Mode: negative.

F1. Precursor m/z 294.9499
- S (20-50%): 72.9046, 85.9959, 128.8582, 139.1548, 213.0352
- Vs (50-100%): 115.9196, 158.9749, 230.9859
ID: Likely inorganic or metal-containing ion. The spectrum may be mixed. Retention 1322 s. Collision energy 30.

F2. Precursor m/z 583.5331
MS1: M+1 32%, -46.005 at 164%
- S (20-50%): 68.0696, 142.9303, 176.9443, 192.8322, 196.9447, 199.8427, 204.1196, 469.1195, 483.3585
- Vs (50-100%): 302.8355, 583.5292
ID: Likely inorganic or metal-containing ion. Retention 1319 s. Collision energy 30.

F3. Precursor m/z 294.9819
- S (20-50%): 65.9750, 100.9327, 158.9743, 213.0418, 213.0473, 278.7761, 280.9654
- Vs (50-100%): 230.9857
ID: Likely inorganic or metal-containing ion. Retention 1316 s. Collision energy 30.

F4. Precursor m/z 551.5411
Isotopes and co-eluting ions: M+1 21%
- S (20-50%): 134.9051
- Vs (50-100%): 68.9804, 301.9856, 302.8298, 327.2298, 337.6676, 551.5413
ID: Likely inorganic or metal-containing ion. Retention 1321 s. Collision energy 30.

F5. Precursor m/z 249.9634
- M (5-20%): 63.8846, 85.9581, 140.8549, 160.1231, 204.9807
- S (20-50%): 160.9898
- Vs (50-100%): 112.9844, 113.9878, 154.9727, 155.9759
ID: Likely inorganic or metal-containing ion. The spectrum may be mixed. Retention 1318 s. Collision energy 30.

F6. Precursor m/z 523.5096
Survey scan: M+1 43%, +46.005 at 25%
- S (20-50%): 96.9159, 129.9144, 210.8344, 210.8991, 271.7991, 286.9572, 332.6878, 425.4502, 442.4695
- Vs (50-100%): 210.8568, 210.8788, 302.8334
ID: Likely inorganic or metal-containing ion. Retention 1332 s. Collision energy 30.

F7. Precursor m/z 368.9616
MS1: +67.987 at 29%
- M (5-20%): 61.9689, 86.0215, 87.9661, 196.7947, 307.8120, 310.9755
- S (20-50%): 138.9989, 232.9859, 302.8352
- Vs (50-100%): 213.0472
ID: Likely inorganic or metal-containing ion. Retention 1322 s. Collision energy 30.

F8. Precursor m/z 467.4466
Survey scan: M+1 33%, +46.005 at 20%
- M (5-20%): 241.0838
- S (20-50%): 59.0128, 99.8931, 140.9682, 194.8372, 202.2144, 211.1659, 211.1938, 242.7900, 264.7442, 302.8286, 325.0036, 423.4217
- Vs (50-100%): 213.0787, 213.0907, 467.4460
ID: Ion formula probably C30H59O3-. Some main peaks are unassigned, so the spectrum may be mixed. Retention 1317 s. Collision energy 30.

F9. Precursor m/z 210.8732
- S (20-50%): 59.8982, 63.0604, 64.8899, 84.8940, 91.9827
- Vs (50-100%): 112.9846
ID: Likely inorganic or metal-containing ion. The spectrum may be mixed. Retention 1312 s. Collision energy 30.

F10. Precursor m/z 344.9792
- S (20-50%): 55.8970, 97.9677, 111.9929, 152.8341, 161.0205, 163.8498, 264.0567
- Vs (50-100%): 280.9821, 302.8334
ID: Likely inorganic or metal-containing ion. Retention 1310 s. Collision energy 30.

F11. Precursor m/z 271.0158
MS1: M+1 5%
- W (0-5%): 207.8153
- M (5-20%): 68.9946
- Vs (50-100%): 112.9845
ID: Likely inorganic or metal-containing ion. Retention 1326 s. Collision energy 30.

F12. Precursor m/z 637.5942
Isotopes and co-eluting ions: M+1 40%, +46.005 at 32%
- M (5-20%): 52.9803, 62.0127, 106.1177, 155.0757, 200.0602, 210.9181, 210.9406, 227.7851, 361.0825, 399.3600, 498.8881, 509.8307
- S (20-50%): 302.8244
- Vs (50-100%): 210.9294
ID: Likely inorganic or metal-containing ion. Retention 1309 s. Collision energy 30.

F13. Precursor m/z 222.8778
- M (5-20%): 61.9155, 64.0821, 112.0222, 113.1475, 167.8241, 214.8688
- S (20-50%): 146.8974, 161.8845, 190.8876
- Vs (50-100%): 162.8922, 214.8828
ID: Likely inorganic or metal-containing ion. Retention 1333 s. Collision energy 30.

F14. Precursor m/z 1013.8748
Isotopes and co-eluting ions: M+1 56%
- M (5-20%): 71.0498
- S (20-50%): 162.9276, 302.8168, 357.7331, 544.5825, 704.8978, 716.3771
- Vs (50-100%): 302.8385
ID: Ion formula probably C64H117O8-. Some main peaks are unassigned, so the spectrum may be mixed. Retention 1314 s. Collision energy 30.

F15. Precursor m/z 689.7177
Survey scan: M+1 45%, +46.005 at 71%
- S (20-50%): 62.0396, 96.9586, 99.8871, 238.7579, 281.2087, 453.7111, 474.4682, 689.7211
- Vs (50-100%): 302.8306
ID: Likely inorganic or metal-containing ion. Retention 1311 s. Collision energy 30.

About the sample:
Acquired on: Thermo Q Exactive HF-X Orbitrap
Study design: Hep3B liver cells expressing wild type or I148M mutant PNPLA3 were grown with or without oleic acid to study effects on the cellular lipidome. The design crosses genotype with oleic acid supplementation, with three biological replicates and technical injections each.
Run type: pooled QC
Method: data-dependent MS2, negative mode
Sample: chromatography: Reversed phase; Thermo Accucore C30 (150 x 2.1mm,2.6um); material: Hep3B Cells
Project: Hep3B PNPLA3 wild type and PNPLA3(I148M) lipidomics
